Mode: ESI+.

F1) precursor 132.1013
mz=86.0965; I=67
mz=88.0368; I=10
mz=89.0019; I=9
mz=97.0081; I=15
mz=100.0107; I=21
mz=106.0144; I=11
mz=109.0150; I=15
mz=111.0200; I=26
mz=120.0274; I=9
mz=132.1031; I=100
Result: Best ion formula, uncertain: C6H14NO2+. Observed at 668 s.

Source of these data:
Sample origin: Mus musculus
Acquired on: Bruker impact HD (Q-TOF)
Time: embryonic day 17.5
Material: cecum
Title: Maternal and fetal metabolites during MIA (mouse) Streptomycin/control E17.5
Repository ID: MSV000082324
